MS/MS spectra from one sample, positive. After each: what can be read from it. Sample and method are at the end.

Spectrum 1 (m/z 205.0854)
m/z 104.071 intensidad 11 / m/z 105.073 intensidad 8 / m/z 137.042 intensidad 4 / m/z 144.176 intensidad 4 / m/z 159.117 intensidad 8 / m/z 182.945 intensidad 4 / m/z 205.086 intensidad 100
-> Best ion formula, uncertain: C12H13O3+. This scan alone may not settle the call. Elutes at 10.5 min.

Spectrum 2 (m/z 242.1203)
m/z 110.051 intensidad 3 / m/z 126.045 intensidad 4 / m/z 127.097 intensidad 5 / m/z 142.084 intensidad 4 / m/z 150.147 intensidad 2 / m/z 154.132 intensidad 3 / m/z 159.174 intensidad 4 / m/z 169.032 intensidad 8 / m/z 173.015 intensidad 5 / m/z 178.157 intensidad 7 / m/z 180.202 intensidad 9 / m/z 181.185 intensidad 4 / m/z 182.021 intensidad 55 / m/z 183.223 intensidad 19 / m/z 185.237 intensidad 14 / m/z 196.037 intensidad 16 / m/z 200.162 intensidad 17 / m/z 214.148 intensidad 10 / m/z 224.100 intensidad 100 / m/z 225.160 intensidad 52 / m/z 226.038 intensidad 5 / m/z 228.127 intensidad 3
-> Best ion formula, uncertain: C12H20NO2S+. This scan alone may not settle the call. Much of the strong signal is not assigned to this ion. Elutes at 10.7 min.

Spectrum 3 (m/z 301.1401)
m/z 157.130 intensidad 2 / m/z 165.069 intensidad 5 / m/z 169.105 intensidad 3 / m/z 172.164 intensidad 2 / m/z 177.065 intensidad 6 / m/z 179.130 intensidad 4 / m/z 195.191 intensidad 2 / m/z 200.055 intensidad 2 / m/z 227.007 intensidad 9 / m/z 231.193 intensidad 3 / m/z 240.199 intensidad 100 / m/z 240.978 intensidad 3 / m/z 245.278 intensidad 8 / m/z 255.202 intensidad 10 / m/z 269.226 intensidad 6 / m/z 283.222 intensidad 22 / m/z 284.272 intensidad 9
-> Best ion formula, uncertain: C16H22NaO4+. This scan alone may not settle the call. Much of the strong signal is not assigned to this ion. Elutes at 10.1 min.

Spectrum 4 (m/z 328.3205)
m/z 95.085 intensidad 10 [C7H11+] / m/z 97.101 intensidad 5 [C7H13+] / m/z 109.101 intensidad 7 [C8H13+] / m/z 111.117 intensidad 3 [C8H15+] / m/z 123.117 intensidad 4 [C9H15+] / m/z 137.133 intensidad 2 / m/z 215.070 intensidad 2 / m/z 249.258 intensidad 2 / m/z 267.269 intensidad 5 [C18H35O+ (loss of C2H7NO)] / m/z 310.310 intensidad 27 [C20H40NO+ (loss of H2O)] / m/z 311.294 intensidad 84 [C20H39O2+ (loss of NH3)] / m/z 328.321 intensidad 100 [C20H42NO2+ (precursor)]
-> [M+H]+ of C20H41NO2; probably NAE 18:0, CCCCCCCCCCCCCCCCCC(=O)NCCO or a near isomer. Likely class: Organonitrogen compounds. Elutes at 10.8 min.
Possible structures for C20H41NO2 [M+H]+ (probability): NAE 18:0, CCCCCCCCCCCCCCCCCC(=O)NCCO 70% | not listed 30%

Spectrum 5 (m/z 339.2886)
m/z 93.070 intensidad 2 [C7H9+] / m/z 95.085 intensidad 11 [C7H11+] / m/z 97.065 intensidad 2 [C6H9O+] / m/z 97.101 intensidad 9 [C7H13+] / m/z 107.085 intensidad 3 [C8H11+] / m/z 109.101 intensidad 9 [C8H13+] / m/z 111.080 intensidad 2 [C7H11O+] / m/z 111.117 intensidad 5 [C8H15+] / m/z 121.101 intensidad 9 [C9H13+] / m/z 123.117 intensidad 4 [C9H15+] / m/z 125.096 intensidad 2 [C8H13O+] / m/z 125.133 intensidad 1 [C9H17+] / m/z 135.117 intensidad 10 [C10H15+] / m/z 137.133 intensidad 2 [C10H17+] / m/z 139.112 intensidad 2 [C9H15O+] / m/z 149.133 intensidad 6 [C11H17+ (loss of C10H22O3)] / m/z 151.148 intensidad 2 [C11H19+ (loss of C10H20O3)] / m/z 153.128 intensidad 2 [C10H17O+ (loss of C11H22O2)] / m/z 163.148 intensidad 4 [C12H19+ (loss of C9H20O3)] / m/z 165.164 intensidad 1 [C12H21+ (loss of C9H18O3)] / m/z 177.164 intensidad 2 [C13H21+ (loss of C8H18O3)] / m/z 191.179 intensidad 1 [C14H23+ (loss of C7H16O3)] / m/z 247.242 intensidad 8 [C18H31+ (loss of C3H8O3)] / m/z 256.964 intensidad 1 / m/z 265.253 intensidad 17 [C18H33O+ (loss of C3H6O2)] / m/z 283.169 intensidad 25 / m/z 321.280 intensidad 1 [C21H37O2+ (loss of H2O)] / m/z 339.290 intensidad 100 [C21H39O3+ (precursor)]
-> Composition C21H39O3+; not identified further. Elutes at 9.9 min.

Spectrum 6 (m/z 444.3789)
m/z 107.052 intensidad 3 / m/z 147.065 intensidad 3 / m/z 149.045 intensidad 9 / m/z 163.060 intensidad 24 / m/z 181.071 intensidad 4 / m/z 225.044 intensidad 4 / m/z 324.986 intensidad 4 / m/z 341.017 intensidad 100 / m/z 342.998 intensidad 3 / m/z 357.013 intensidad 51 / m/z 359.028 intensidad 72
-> Likely siloxane background ion. Elutes at 10.2 min.

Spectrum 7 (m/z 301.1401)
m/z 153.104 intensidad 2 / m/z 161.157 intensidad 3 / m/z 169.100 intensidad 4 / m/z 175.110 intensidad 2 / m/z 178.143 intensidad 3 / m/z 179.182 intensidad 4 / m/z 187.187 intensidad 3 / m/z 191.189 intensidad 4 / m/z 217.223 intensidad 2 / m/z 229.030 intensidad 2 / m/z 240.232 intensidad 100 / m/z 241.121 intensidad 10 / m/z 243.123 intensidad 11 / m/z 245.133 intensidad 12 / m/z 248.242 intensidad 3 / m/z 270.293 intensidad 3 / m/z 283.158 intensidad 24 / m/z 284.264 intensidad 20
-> Best ion formula, uncertain: C16H22NaO4+. This scan alone may not settle the call. Much of the strong signal is not assigned to this ion. Elutes at 10.3 min.

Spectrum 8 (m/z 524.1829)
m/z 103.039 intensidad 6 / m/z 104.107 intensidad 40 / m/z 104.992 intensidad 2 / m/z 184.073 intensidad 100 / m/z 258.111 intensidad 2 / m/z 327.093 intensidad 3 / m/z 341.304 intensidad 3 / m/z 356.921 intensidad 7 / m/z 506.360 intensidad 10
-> Fragments with one fitting formula: 104.107 C5H14NO+, 103.039 C4H7O3+. Possible markers: 104.107 (choline). No confident formula. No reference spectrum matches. Elutes at 10.4 min.

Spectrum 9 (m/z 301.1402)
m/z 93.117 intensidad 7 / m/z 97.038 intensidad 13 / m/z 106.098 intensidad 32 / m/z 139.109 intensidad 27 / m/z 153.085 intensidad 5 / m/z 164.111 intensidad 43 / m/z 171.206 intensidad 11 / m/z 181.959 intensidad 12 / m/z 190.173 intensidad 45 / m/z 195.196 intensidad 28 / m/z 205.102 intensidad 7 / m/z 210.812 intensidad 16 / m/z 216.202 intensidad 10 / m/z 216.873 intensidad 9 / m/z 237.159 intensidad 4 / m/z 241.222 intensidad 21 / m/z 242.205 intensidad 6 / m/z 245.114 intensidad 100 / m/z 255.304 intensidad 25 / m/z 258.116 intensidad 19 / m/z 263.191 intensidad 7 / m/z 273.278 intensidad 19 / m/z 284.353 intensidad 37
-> Best ion formula, uncertain: C16H22NaO4+. Elutes at 10.8 min.

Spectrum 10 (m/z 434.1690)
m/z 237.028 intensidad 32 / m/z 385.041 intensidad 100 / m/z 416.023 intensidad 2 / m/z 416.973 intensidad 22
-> Best ion formula, uncertain: C22H26F2N3O2S+. This scan alone may not settle the call. Much of the strong signal is not assigned to this ion. Elutes at 10.1 min.

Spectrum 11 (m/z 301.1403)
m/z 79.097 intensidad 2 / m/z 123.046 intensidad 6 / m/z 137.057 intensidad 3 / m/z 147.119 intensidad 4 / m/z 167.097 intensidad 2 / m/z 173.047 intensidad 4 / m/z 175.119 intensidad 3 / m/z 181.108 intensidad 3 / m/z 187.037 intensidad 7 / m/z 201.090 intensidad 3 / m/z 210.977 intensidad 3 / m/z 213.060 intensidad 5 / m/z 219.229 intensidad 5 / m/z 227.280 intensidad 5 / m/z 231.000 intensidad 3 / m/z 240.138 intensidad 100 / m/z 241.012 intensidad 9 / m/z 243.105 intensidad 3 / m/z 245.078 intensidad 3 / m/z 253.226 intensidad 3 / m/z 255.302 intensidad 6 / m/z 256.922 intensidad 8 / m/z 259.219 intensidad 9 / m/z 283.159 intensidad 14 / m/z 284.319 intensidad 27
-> Composition C16H22NaO4+; not identified further. Another ion of the same compound would help confirm this. Much of the strong signal is not assigned to this ion. Elutes at 9.9 min.

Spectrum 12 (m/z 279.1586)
m/z 95.085 intensidad 2 / m/z 149.023 intensidad 100 [C8H5O3+ (loss of C8H18O)] / m/z 229.923 intensidad 6
-> Likely formula C16H22O4 ([M+H]+, ion C16H23O4+). Likely class: Benzene and substituted derivatives. Elutes at 10.1 min.
Possible structures for C16H22O4 [M+H]+ (probability): Dibutyl phthalate, CCCCOC(=O)c1ccccc1C(=O)OCCCC 30% | Diisobutyl phthalate, CC(C)COC(=O)c1ccccc1C(=O)OCC(C)C 8% | MEHP, CCCCC(CC)COC(=O)c1ccccc1C(=O)O 5% | Octyl hydrogen phthalate, CCCCCCCCOC(=O)c1ccccc1C(=O)O 5% | not listed 52%

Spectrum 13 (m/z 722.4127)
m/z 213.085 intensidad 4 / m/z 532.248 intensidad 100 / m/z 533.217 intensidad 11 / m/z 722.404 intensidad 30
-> Best ion formula, uncertain: C42H57N3NaO6+. This scan alone may not settle the call. Elutes at 10.5 min.

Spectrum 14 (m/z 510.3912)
m/z 104.107 intensidad 100 [C5H14NO+] / m/z 125.000 intensidad 4 [C2H6O4P+] / m/z 184.073 intensidad 24 [C5H15NO4P+] / m/z 510.392 intensidad 76 [C26H57NO6P+ (precursor)]
-> Probably LPC O-18:0, C26H56NO6P, as [M+H]+. Elutes at 10.0 min.

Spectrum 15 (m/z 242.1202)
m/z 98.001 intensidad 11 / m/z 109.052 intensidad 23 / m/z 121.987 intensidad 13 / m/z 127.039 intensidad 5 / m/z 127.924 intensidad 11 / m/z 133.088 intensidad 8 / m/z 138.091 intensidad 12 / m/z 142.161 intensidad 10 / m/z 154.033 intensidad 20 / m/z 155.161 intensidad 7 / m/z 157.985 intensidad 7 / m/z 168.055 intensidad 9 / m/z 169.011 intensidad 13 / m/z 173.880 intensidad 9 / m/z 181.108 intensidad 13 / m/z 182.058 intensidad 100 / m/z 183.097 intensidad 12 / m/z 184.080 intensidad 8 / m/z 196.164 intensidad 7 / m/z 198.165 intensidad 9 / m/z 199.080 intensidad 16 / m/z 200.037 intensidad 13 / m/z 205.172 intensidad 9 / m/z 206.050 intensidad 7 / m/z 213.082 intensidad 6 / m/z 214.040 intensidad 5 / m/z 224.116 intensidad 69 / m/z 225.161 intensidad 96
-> Best ion formula, uncertain: C12H20NO2S+. This scan alone may not settle the call. Much of the strong signal is not assigned to this ion. Elutes at 10.9 min.

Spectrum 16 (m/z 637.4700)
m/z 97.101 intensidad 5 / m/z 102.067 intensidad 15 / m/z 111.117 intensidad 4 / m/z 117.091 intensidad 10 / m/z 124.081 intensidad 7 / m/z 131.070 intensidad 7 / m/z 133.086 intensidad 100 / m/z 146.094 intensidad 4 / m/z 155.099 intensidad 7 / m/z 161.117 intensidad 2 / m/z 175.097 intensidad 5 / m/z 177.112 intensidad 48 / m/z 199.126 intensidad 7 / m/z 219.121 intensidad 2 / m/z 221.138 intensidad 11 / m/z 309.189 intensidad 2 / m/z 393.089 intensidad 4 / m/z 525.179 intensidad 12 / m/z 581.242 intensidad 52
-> Fragments with one fitting formula: 133.086 C6H13O3+, 131.070 C6H11O3+, 117.091 C6H13O2+. Possible markers: 133.086 (polyethylene glycol unit). No confident formula. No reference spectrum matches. Elutes at 10.3 min.

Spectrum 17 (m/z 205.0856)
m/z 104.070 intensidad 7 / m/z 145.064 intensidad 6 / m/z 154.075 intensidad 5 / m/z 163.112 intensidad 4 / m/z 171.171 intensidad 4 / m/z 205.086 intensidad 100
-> Best ion formula, uncertain: C12H13O3+. This scan alone may not settle the call. Elutes at 10.2 min.

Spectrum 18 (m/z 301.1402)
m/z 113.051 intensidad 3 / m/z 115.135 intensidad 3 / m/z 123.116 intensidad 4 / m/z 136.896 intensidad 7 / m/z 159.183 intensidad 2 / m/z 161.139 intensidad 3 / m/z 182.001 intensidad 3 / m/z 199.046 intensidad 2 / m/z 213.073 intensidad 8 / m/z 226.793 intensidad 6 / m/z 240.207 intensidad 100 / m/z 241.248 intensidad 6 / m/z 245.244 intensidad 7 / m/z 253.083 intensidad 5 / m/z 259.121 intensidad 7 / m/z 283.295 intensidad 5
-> Best ion formula, uncertain: C16H22NaO4+. This scan alone may not settle the call. Elutes at 10.6 min.

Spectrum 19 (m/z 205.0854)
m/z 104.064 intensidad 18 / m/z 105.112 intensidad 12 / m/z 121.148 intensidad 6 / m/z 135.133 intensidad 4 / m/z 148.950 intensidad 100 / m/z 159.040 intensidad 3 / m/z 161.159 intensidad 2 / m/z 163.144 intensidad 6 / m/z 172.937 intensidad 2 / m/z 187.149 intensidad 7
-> Best ion formula, uncertain: C12H13O3+. This scan alone may not settle the call. Much of the strong signal is not assigned to this ion. Elutes at 10.7 min.

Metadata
Mass spectrometer: LTQ Velos ETD
Run type: pooled QC
Method: LC-MS/MS lipidomics positive mode
Study: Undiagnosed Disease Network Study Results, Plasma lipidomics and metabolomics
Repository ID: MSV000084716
